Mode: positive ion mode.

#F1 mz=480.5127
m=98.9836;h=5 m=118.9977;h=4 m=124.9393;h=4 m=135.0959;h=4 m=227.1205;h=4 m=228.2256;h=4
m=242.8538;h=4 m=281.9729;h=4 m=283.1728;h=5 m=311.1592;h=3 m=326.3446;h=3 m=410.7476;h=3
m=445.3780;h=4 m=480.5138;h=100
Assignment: Tentative composition C32H66NO+. A better scan would help confirm this. RT = 564 s

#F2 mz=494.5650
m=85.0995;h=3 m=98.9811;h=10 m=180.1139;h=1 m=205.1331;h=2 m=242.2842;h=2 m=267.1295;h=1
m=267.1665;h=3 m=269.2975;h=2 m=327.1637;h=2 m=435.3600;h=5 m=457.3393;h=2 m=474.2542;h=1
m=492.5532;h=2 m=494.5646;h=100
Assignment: Tentative composition C34H72N+. RT = 543 s

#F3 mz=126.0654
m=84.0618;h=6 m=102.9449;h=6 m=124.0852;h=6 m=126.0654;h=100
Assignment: Tentative composition C5H8N3O+. Possibly formed in the source. RT = 528 s

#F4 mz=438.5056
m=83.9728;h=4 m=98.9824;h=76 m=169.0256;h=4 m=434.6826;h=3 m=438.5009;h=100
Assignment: Likely inorganic or metal-containing ion. A better scan would help confirm this. RT = 529 s

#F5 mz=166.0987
m=84.0450;h=8 [C4H6NO+ (C4H6N2 lost)] m=109.1352;h=4 m=124.0861;h=62 [C6H10N3+ (C2H2O lost)] m=148.0845;h=4 m=166.0974;h=100 [C8H12N3O+ precursor]
Assignment: Likely formula C8H11N3O ([M+H]+, ion C8H12N3O+). RT = 541 s.
Ranked candidates for C8H11N3O [M+H]+: N-(2,4-diaminophenyl)acetamide, CC(=O)Nc1ccc(N)cc1N: 0.06; CC(=O)Nc1ccc(C)c(N)n1 (in silico): 0.05; CC(=O)Nc1nc(N)ccc1C (in silico): 0.04; CC(=O)Nc1cc(C)cc(N)n1 (in silico): 0.04; none of these: 0.81

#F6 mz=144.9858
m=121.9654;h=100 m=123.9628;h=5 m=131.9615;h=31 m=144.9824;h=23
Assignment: Tentative composition C5H2N2NaS+. Some main peaks are unassigned, so the spectrum may be mixed. RT = 622 s

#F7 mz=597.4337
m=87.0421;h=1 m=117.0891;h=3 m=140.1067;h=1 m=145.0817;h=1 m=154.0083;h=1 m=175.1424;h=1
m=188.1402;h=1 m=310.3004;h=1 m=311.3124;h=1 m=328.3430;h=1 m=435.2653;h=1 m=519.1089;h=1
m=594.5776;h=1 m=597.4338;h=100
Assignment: Tentative composition C32H62NaO8+. Another ion of the same compound would help confirm this. RT = 521 s

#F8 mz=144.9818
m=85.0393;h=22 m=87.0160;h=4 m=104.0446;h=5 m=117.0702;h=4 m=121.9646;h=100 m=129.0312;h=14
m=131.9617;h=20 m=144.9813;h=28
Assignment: Likely inorganic or metal-containing ion. RT = 578 s

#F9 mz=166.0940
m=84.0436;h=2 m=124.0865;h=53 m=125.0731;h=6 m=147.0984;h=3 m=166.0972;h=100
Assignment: Tentative composition C10H13O2+. What was isolated is the M+1 isotope of that ion. RT = 561 s

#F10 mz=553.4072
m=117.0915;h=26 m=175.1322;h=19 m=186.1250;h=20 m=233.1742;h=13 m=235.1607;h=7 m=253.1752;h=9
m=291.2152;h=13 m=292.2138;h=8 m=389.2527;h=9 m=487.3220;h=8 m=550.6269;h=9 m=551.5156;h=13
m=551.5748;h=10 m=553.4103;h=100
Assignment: Tentative composition C30H58NaO7+. Another ion of the same compound would help confirm this. RT = 526 s

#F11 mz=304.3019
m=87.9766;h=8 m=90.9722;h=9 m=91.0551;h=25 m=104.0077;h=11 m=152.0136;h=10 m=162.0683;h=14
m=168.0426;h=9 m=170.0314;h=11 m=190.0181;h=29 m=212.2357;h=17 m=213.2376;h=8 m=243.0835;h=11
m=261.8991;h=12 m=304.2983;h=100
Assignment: Tentative composition C21H38N+. A better scan would help confirm this. RT = 596 s

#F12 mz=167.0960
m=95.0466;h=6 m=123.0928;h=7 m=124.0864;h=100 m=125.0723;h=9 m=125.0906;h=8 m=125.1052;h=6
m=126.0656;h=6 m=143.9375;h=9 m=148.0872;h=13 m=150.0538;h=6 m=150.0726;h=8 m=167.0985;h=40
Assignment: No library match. Formula: undetermined. RT = 531 s

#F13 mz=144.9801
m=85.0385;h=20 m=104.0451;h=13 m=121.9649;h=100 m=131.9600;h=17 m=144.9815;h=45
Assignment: Likely inorganic or metal-containing ion. A better scan would help confirm this. RT = 586 s

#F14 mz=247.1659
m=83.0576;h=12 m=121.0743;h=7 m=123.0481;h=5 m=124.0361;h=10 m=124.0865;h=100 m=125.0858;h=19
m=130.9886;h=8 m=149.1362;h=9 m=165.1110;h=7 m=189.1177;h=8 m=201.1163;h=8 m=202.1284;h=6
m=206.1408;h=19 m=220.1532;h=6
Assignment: Tentative composition C11H23N2O4+. A better scan would help confirm this. Some main peaks are unassigned, so the spectrum may be mixed. RT = 603 s

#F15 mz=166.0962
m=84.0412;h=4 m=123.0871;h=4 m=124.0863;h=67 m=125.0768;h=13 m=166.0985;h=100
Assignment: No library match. Formula: undetermined. Mass differences fit C2H2O to 124.0863. Low-mass fragments fit 124.0863 C6H10N3+. RT = 601 s

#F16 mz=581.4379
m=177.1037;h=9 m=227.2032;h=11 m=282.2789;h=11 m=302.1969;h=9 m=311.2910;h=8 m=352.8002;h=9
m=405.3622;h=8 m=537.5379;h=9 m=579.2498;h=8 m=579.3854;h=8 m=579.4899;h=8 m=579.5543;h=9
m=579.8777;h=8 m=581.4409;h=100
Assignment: Tentative composition C32H62NaO7+. A better scan would help confirm this. RT = 552 s

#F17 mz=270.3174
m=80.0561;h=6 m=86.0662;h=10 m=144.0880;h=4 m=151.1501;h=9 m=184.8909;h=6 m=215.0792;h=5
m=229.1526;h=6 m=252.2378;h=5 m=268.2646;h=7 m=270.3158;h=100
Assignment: Tentative composition C18H40N+. A better scan would help confirm this. RT = 530 s

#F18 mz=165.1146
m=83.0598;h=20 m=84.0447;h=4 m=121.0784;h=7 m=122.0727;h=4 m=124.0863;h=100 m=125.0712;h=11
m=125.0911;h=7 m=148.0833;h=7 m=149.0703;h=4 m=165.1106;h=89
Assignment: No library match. Formula: undetermined. Low-mass fragments fit 124.0863 C6H10N3+, 83.0598 C4H7N2+. RT = 572 s

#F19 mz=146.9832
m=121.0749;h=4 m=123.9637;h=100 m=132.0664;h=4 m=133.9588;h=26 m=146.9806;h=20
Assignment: Likely inorganic or metal-containing ion. RT = 621 s

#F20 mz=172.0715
m=85.0381;h=5 m=128.1746;h=8 m=130.0604;h=100 [C4H8N3O2+ (C2H2O lost)]
Assignment: Likely formula C6H9N3O3 ([M+H]+, ion C6H10N3O3+). A better scan would help confirm this. RT = 557 s

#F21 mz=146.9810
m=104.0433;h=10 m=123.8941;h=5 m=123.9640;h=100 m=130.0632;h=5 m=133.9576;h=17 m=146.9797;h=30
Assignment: Likely inorganic or metal-containing ion. RT = 599 s

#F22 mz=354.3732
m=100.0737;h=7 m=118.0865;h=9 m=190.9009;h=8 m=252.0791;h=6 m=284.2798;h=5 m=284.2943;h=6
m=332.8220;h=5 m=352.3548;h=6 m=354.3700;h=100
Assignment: Tentative composition C23H48NO+. A better scan would help confirm this. RT = 521 s

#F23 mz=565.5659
m=117.0906;h=14 [C6H13O2+] m=146.1111;h=9 m=233.1734;h=8 m=281.2952;h=17 [C18H37N2+] m=282.2787;h=82 [C18H36NO+] m=283.2790;h=12
m=299.3056;h=21 [C18H39N2O+] m=309.3294;h=12 m=310.3100;h=70 [C20H40NO+] m=311.2798;h=7 m=311.3135;h=15 m=312.3174;h=8
m=327.3403;h=8 m=565.5673;h=100 [C36H73N2O2+ precursor]
Assignment: Likely N-[2-(hexadecanoylamino)ethyl]octadecanamide, CCCCCCCCCCCCCCCCCC(=O)NCCNC(=O)CCCCCCCCCCCCCCC or a close isomer (C36H72N2O2, [M+H]+). Likely class: Fatty Acyls. A better scan would help confirm this. RT = 538 s.
Ranked candidates for C36H72N2O2 [M+H]+: N-[2-(hexadecanoylamino)ethyl]octadecanamide, CCCCCCCCCCCCCCCCCC(=O)NCCNC(=O)CCCCCCCCCCCCCCC: 0.74; none of these: 0.26

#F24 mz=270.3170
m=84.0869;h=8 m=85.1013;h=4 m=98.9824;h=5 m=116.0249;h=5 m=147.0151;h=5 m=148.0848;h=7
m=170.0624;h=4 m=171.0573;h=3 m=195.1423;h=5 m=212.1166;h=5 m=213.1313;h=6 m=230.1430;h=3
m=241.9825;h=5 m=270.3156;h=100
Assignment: Tentative composition C18H40N+. A better scan would help confirm this. RT = 562 s

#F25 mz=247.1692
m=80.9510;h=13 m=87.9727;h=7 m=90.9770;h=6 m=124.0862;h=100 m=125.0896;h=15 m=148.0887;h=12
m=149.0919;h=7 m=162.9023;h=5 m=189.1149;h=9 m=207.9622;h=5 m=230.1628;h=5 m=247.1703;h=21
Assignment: Tentative composition C16H23O2+. A better scan would help confirm this. Some main peaks are unassigned, so the spectrum may be mixed. RT = 577 s

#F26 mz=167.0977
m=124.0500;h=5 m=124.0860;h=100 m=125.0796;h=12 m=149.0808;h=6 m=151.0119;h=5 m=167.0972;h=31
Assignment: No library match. Formula: undetermined. RT = 569 s

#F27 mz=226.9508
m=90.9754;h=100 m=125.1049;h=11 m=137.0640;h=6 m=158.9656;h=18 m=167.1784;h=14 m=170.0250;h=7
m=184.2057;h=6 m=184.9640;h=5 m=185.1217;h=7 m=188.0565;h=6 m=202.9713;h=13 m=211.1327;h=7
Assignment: Likely salt cluster ion: C3H3O6Na4+. A better scan would help confirm this. RT = 577 s

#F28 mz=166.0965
m=83.0603;h=7 [C4H7N2+ (C4H5NO lost)] m=84.0474;h=7 m=85.0378;h=5 m=124.0868;h=90 [C6H10N3+ (C2H2O lost)] m=125.0732;h=6 m=126.0809;h=4
m=166.0984;h=100 [C8H12N3O+ precursor]
Assignment: Tentative composition C8H12N3O+. A better scan would help confirm this. RT = 558 s.
Ranked candidates for C8H11N3O [M+H]+: CC(=O)Nc1cnc(C)nc1C (in silico): 0.05; N-(2,5-dimethylpyrimidin-4-yl)acetamide, CC(=O)Nc1nc(C)ncc1C (in silico): 0.04; N-(4,6-dimethylpyrimidin-2-yl)acetamide, CC(=O)Nc1nc(C)cc(C)n1: 0.04; 1-(4,6-dimethyl-1,3,5-triazin-2-yl)propan-2-one, CC(=O)Cc1nc(C)nc(C)n1: 0.04; none of these: 0.83

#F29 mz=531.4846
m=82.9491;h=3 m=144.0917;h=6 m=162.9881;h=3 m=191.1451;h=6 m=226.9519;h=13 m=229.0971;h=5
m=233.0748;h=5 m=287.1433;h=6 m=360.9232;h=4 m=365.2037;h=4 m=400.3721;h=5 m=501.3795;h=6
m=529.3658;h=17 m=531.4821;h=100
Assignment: Tentative composition C32H64N2NaO2+. Another ion of the same compound would help confirm this. RT = 584 s

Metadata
Organism: Homo sapiens
Instrument: maXis
Study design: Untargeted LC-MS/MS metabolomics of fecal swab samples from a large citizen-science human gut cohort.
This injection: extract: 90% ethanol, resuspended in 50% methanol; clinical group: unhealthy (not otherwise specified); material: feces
Title: AmericanGut3K dataset
